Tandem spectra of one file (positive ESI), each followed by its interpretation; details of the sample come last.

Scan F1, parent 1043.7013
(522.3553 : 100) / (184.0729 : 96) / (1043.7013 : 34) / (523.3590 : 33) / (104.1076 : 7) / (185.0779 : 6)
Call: The ion is C52H105N2O14P2+. Some main peaks are unassigned, so the spectrum may be mixed. Retention 401 s.

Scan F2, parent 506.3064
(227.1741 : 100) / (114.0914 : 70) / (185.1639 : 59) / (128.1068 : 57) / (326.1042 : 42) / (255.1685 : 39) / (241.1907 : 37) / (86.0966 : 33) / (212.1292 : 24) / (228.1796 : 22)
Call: Tentative composition C23H44N3O9+. A better scan would help confirm this. Retention 204 s.
Peak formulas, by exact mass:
m/z 86.0966 C5H12N+
m/z 114.0914 C6H12NO+
m/z 128.1068 C7H14NO+
m/z 185.1639 C10H21N2O+
m/z 212.1292 C11H18NO3+
m/z 227.1741 C12H23N2O2+
m/z 241.1907 C13H25N2O2+

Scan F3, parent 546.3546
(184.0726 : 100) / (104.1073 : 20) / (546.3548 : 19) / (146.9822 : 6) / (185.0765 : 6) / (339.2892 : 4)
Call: Probably LPC 20:3, C28H52NO7P, as [M+H]+. Retention 395 s.
Peak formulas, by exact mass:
m/z 104.1073 C5H14NO+
m/z 339.2892 C21H39O3+
m/z 546.3548 precursor

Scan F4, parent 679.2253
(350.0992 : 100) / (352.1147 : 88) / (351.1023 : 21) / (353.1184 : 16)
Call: Formula candidates: C36H36N2NaO10+, score 0.11. Retention 270 s.

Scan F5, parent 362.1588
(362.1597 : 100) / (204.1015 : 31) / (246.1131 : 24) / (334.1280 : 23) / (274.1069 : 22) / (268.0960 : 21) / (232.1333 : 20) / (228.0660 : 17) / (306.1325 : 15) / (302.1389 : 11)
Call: Tentative composition C19H24NO6+. Retention 330 s.
Peak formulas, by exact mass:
m/z 204.1015 C12H14NO2+ (loss of C7H10O4)
m/z 228.0660 C13H10NO3+ (loss of C6H14O3)
m/z 232.1333 C14H18NO2+ (loss of C5H6O4)
m/z 246.1131 C14H16NO3+ (loss of C5H8O3)
m/z 268.0960 C16H14NO3+ (loss of C3H10O3)
m/z 274.1069 C15H16NO4+ (loss of C4H8O2)
m/z 302.1389 C17H20NO4+ (loss of C2H4O2)
m/z 306.1325 C16H20NO5+ (loss of C3H4O)
m/z 334.1280 C17H20NO6+ (loss of C2H4)
m/z 362.1597 precursor

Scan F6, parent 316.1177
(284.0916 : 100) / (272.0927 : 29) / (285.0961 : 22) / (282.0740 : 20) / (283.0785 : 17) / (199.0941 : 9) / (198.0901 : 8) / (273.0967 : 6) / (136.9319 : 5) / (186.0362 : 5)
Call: Tentative composition C17H18NO5+. Retention 241 s.
Peak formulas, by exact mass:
m/z 272.0927 C15H14NO4+ (loss of C2H4O)
m/z 284.0916 C16H14NO4+ (loss of CH4O)

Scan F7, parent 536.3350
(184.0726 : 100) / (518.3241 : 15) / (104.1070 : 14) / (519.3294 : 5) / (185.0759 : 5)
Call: A weak lead: LPC 18:2;O, C26H50NO8P, [M+H]+. Retention 310 s.
Peak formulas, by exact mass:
m/z 104.1070 C5H14NO+
m/z 518.3241 C26H49NO7P+ (loss of H2O)

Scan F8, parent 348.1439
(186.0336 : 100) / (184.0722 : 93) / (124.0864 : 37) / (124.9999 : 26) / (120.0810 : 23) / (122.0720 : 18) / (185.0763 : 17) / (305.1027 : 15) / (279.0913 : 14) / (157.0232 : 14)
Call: Small ions: 124.0864 C6H10N3+, 120.0810 C8H10N+. Commonly read as 120.0810 (phenylalanine immonium), though other structures fit. Retention 358 s.

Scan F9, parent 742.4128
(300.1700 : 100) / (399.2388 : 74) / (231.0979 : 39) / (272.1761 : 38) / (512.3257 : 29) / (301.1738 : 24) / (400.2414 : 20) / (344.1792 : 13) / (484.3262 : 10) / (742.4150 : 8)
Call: C37H56N7O9+; most likely C37H55N7O9 as [M+H]+. No structure assigned. Retention 217 s.
Peak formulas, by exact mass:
m/z 272.1761 C16H22N3O+
m/z 300.1700 C17H22N3O2+
m/z 742.4150 precursor

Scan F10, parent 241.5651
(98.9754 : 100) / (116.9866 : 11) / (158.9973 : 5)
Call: Reads as inorganic or metal-containing ion. Retention 236 s.

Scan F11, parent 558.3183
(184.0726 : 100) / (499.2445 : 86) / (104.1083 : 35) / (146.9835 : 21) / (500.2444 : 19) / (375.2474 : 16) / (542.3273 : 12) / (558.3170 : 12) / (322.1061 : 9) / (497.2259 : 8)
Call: Tentative composition C26H50NNaO8P+. Class: Glycerophospholipids. Another ion of the same compound would help confirm this. Retention 313 s.
Peak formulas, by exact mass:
m/z 146.9835 C4H4O4P+
m/z 322.1061 C12H21NO7P+
m/z 499.2445 C23H41NaO8P+ (loss of C3H9N)
m/z 558.3170 precursor

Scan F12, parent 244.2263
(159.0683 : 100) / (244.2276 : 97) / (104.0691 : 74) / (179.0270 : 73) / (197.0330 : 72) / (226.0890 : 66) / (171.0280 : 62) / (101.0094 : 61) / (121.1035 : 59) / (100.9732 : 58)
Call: Tentative composition C14H30NO2+. Some main peaks are unassigned, so the spectrum may be mixed. Retention 273 s.

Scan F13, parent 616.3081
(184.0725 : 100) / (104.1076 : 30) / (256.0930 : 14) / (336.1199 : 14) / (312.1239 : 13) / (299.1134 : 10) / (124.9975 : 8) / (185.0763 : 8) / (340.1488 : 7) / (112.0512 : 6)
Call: Tentative composition C26H51NO13P+. Retention 345 s.
Peak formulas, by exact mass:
m/z 104.1076 C5H14NO+
m/z 256.0930 C8H19NO6P+
m/z 299.1134 C14H19O7+
m/z 312.1239 C18H18NO4+
m/z 336.1199 C13H23NO7P+

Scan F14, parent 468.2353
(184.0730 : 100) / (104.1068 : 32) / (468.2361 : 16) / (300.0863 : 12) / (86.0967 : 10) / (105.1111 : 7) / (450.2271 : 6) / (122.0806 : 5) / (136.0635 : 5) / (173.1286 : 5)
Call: Small ions: 122.0806 C4H12NO3+, 104.1068 C5H14NO+, 86.0967 C5H12N+. Commonly read as 104.1068 (choline), though other structures fit. Retention 219 s.

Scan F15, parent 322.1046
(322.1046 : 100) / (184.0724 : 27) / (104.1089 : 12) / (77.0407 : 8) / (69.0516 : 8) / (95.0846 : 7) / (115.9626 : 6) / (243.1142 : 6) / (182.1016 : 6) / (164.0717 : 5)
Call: Small ions: 95.0846 C7H11+. Retention 316 s.

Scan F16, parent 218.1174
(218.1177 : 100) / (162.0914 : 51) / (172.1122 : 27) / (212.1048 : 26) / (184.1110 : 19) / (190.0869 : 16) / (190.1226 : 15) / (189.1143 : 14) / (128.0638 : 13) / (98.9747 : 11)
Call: [M+H]+ of C13H15NO2; best candidate, uncertain: O=Cc1cc2c3c(c1O)CCCN3CCC2. Retention 342 s.
Peak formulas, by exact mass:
m/z 162.0914 C10H12NO+ (loss of C3H4O)
m/z 172.1122 C12H14N+ (loss of CH2O2)
m/z 189.1143 C12H15NO+•
m/z 190.0869 C11H12NO2+ (loss of C2H4)
m/z 190.1226 C12H16NO+ (loss of CO)
m/z 218.1177 precursor
Possible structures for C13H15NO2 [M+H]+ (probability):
O=Cc1cc2c3c(c1O)CCCN3CCC2, p=52%
O=CC1(O)CCN2CCCc3cccc1c32, p=5%
O=CC1CCN2CCCc3c(O)ccc1c32, p=4%
something else, p=39%

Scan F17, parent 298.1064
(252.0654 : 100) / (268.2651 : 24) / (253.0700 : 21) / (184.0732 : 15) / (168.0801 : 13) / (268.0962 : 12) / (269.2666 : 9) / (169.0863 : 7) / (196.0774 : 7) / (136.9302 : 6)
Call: Tentative composition C17H16NO4+. Retention 322 s.
Peak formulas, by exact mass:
m/z 168.0801 C12H10N+ (loss of C5H6O4)
m/z 252.0654 C15H10NO3+ (loss of C2H6O)
m/z 268.0962 C16H14NO3+ (loss of CH2O)

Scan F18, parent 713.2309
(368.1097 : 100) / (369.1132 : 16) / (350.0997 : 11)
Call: Tentative composition C36H38N2NaO12+. Retention 224 s.
Peak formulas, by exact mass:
m/z 350.0997 C18H17NNaO5+
m/z 368.1097 C18H19NNaO6+

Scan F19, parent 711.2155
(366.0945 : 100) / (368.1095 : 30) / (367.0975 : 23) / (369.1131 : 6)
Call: Formula candidates: C32H39O18+, score 0.13; C36H36N2NaO12+, score 0.11. Retention 229 s.

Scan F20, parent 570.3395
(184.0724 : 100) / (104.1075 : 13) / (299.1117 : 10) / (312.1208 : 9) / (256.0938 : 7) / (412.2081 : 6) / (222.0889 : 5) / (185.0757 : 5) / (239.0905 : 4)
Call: Small ions: 104.1075 C5H14NO+. Formula candidates: C26H53NO10P+, score 0.36. Retention 372 s.

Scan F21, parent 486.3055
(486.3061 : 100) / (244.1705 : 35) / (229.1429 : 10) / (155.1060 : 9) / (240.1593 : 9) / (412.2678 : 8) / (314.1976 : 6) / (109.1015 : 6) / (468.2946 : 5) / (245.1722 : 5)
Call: Losses from the precursor: H2O to 468.2946. Small ions: 109.1015 C8H13+. Retention 317 s.

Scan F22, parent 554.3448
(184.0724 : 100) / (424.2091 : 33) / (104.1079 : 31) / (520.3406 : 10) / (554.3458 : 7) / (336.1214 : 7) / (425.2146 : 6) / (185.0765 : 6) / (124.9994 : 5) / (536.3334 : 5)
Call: C26H53NO9P+; most likely C26H52NO9P as [M+H]+. No structure assigned. Class: Glycerophospholipids. Retention 341 s.
Peak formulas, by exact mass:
m/z 104.1079 C5H14NO+
m/z 124.9994 C2H6O4P+
m/z 424.2091 C18H35NO8P+ (loss of C8H18O)
m/z 536.3334 C26H51NO8P+ (loss of H2O)
m/z 554.3458 precursor
Possible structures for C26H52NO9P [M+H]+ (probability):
CC(=O)OC(COCCCCCCCCCCCCCCCC(=O)O)COP(=O)([O-])OCC[N+](C)(C)C, p=15%
CCCCCCCCC1OC1CCCCCCCC(=O)OCC(COP(=O)([O-])OCC[N+](C)(C)C)OO (in silico), p=6%
something else, p=79%

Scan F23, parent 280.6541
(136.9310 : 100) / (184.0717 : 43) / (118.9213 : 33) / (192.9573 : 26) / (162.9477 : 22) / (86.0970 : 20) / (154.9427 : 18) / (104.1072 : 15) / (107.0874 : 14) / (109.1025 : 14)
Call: Reads as inorganic or metal-containing ion. Retention 398 s.

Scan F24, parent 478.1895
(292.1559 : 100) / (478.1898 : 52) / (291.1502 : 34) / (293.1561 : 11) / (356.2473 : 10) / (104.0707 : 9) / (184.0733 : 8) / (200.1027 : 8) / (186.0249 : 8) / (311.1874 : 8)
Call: Small ions: 104.0707 C4H10NO2+. Retention 288 s.

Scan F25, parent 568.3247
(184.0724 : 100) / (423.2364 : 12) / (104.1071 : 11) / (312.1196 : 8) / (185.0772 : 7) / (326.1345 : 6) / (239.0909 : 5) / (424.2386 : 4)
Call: A weak lead: PC 18:1;O2, C26H50NO10P, [M+H]+. Retention 347 s.
Peak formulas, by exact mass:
m/z 104.1071 C5H14NO+
m/z 239.0909 C12H15O5+
m/z 312.1196 C11H23NO7P+
m/z 326.1345 C12H25NO7P+
m/z 423.2364 C23H35O7+ (loss of C3H16NO3P)

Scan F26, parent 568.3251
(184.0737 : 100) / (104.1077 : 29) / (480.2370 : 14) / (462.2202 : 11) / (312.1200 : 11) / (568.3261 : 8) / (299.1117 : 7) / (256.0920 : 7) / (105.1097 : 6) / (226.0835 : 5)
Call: C26H51NO10P+; most likely C26H50NO10P as [M+H]+. No structure assigned. Retention 293 s.
Peak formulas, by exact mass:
m/z 104.1077 C5H14NO+
m/z 226.0835 C7H17NO5P+
m/z 299.1117 C14H19O7+
m/z 312.1200 C11H23NO7P+
m/z 480.2370 C21H39NO9P+ (loss of C5H12O)
m/z 568.3261 precursor
Possible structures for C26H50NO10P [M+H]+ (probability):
CCCCCC(C=CC=CCCCCCCCC(=O)OC(COO)COP(=O)([O-])OCC[N+](C)(C)C)OO (in silico), p=4%
CCCCCC=CC=CC(CCCCCCCC(=O)OC(COO)COP(=O)([O-])OCC[N+](C)(C)C)OO (in silico), p=4%
CCCCCC(C=CC=CCCCCCCCC(=O)OCC(COP(=O)([O-])OCC[N+](C)(C)C)OO)OO (in silico), p=3%
something else, p=89%

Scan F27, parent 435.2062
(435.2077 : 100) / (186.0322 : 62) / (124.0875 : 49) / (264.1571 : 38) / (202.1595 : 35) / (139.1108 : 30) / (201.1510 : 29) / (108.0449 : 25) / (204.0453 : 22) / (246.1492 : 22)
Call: Small ions: 108.0449 C6H6NO+. Formula candidates: C21H31N4O4S+, score 0.13. Retention 289 s.

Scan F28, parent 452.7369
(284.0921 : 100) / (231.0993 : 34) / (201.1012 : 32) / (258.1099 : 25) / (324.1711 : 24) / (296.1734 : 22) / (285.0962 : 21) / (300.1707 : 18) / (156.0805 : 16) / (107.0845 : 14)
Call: Small ions: 156.0805 C11H10N+. Retention 247 s.

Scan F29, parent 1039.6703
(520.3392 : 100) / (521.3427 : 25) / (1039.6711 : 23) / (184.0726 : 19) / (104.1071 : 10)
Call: Tentative composition C52H101N2O14P2+. Some main peaks are unassigned, so the spectrum may be mixed. Retention 380 s.

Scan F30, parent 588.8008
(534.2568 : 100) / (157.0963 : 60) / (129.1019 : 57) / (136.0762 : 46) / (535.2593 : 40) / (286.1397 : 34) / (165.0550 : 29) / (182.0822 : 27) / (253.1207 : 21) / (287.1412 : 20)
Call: Small ions: 136.0762 C8H10NO+. Commonly read as 136.0762 (tyrosine immonium), though other structures fit. Retention 212 s.

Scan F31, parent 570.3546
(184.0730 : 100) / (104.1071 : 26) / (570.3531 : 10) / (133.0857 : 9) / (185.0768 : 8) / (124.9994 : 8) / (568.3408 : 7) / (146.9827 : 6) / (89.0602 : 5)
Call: Probably LPC 22:5, C30H52NO7P, as [M+H]+. Retention 390 s.
Peak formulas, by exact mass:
m/z 104.1071 C5H14NO+
m/z 124.9994 C2H6O4P+
m/z 570.3531 precursor

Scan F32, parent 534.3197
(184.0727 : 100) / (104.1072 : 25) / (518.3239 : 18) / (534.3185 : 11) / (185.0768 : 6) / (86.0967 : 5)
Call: Probably PC 18:2, C26H48NO8P, as [M+H]+. Retention 320 s.
Peak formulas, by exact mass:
m/z 86.0967 C5H12N+
m/z 104.1072 C5H14NO+

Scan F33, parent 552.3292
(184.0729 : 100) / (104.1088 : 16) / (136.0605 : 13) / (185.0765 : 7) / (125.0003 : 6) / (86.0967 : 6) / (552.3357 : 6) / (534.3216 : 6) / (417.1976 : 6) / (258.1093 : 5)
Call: A weak lead: LPC 18:2;O2, C26H50NO9P, [M+H]+. Retention 286 s.
Peak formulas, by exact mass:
m/z 86.0967 C5H12N+
m/z 125.0003 C2H6O4P+
m/z 136.0605 C4H10NO4+
m/z 258.1093 C8H21NO6P+
m/z 534.3216 C26H49NO8P+ (loss of H2O)
m/z 552.3357 precursor

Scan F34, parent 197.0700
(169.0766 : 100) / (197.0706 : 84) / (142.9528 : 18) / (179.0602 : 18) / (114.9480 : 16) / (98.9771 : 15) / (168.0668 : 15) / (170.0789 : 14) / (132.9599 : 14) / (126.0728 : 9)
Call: Tentative composition C12H9N2O+. Retention 242 s.
Peak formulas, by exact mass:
m/z 169.0766 C11H9N2+ (loss of CO)
m/z 179.0602 C12H7N2+ (loss of H2O)
m/z 197.0706 precursor

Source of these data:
MS platform: impact
Study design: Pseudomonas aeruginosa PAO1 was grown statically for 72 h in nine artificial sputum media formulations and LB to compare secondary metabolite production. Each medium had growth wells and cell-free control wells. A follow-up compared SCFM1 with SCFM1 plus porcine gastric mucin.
Run details: run type: medium control; medium: Soothill artificial sputum medium; setting: static 24-well plate, 37 C; time: 72 h
Dataset: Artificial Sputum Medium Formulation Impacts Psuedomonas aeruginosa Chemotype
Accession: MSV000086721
